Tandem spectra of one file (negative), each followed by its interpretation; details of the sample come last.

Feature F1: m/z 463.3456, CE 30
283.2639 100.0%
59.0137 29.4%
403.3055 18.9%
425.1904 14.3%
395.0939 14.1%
Candidate ion formulas, none certain: C25H51O5S- 0.22. The spectrum may be mixed. RT 24.1 min.

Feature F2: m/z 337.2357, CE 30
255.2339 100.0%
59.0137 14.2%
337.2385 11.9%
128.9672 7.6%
Tentative composition C18H34NaO4-. This ion alone may not settle the call. RT 24.1 min.
Assigned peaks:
- 59.0137 = C2H3O2-
- 255.2339 = C16H31O2- (C2H3NaO2 lost)
- 337.2385 = C18H34NaO4- precursor

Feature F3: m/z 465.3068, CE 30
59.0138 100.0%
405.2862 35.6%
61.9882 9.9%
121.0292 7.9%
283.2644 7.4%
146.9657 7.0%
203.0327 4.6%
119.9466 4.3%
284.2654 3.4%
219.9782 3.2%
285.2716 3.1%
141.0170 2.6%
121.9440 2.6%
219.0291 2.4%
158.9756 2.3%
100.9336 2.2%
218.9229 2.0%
Mass differences fit C2H4O2 to 405.2862. RT 24.1 min.

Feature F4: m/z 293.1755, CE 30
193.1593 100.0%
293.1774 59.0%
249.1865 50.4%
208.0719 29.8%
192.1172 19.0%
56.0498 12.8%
C17H25O4-; most likely C17H26O4 as [M-H]-. No structure assigned. RT 24.1 min.
Chance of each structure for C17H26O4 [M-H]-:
- CC(C(=O)O)C(=O)OC1(C(C)C)C2CC3CC(C2)CC1C3 0.09
- CC(C(=O)O)C(=O)OC1(C(C)C)CC2CC1C1CCCC21 0.05
- not listed 0.86
Assigned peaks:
- 193.1593 = C13H21O-
- 249.1865 = C16H25O2- (CO2 lost)
- 293.1774 = C17H25O4- precursor

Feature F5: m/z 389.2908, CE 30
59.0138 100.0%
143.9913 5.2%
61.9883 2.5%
Tentative composition C21H41O6-. The spectrum may be mixed. RT 24.1 min.
Assigned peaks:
- 59.0138 = C2H3O2-

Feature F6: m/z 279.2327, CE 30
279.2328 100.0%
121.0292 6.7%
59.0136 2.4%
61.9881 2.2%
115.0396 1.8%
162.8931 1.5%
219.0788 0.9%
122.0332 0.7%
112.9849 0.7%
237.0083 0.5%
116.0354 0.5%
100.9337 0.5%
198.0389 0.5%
The ion is C18H31O2-. RT 24.1 min.

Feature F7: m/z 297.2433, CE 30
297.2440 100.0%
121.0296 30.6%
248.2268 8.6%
The ion is C18H33O3-. A better scan would help confirm this. The spectrum may be mixed. RT 24.1 min.

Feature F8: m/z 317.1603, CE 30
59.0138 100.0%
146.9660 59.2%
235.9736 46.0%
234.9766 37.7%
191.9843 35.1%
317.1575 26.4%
Tentative composition C15H25O7-. A better scan would help confirm this. Some main peaks are unassigned, so the spectrum may be mixed. The spectrum may be mixed. RT 24.1 min.

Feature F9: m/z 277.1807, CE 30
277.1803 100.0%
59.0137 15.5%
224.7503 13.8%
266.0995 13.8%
Tentative composition C17H25O3-. RT 24.1 min.

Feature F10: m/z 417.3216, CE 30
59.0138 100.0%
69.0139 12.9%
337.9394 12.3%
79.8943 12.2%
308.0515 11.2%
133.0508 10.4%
A weak lead: MG 20:0;O2, C23H46O6, [M-H]-. RT 24.1 min.
Assigned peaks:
- 59.0138 = C2H3O2-
- 133.0508 = C5H9O4-

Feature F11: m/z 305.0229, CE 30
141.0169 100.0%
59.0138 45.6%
Likely salt cluster ion: C8H12O8Na3-. RT 24.1 min.

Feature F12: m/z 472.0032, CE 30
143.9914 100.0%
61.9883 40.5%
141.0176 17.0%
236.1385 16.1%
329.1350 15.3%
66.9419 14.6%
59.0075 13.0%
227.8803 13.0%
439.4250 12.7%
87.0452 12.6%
Likely salt cluster ion: C10H15NO13Na5-. RT 24.1 min.

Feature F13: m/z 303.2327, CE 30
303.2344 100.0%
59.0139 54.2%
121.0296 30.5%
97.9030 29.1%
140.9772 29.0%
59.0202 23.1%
Tentative composition C20H31O2-. The spectrum may be mixed. RT 24.1 min.
Assigned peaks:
- 59.0139 = C2H3O2-
- 121.0296 = C7H5O2-
- 303.2344 = C20H31O2- precursor

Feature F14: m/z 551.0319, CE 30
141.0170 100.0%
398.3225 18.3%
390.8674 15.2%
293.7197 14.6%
Likely salt cluster ion: C14H21O14Na6-. A better scan would help confirm this. RT 24.1 min.

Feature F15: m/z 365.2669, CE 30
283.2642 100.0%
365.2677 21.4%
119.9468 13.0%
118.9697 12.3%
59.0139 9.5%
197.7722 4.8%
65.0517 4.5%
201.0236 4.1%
Tentative composition C20H38NaO4-. This ion alone may not settle the call. RT 24.1 min.
Assigned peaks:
- 59.0139 = C2H3O2-
- 283.2642 = C18H35O2- (C2H3NaO2 lost)
- 365.2677 = C20H38NaO4- precursor

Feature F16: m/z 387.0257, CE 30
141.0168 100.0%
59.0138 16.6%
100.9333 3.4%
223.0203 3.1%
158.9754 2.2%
Likely salt cluster ion: C10H15O10Na4-. RT 24.1 min.

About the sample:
Species: Caenorhabditis elegans
Mass spectrometer: Thermo Orbitrap ID-X Tribrid
Preparation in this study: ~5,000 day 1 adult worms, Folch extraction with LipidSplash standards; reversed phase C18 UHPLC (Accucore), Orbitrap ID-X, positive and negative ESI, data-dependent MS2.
Sample metadata: genotype: osm-8(dr170) mutant; method: negative mode lipidomics, C18; material: whole worms (day 1 adults); medium: NGM plates with OP50, 51 mM NaCl; time: day 1 adult
Dataset: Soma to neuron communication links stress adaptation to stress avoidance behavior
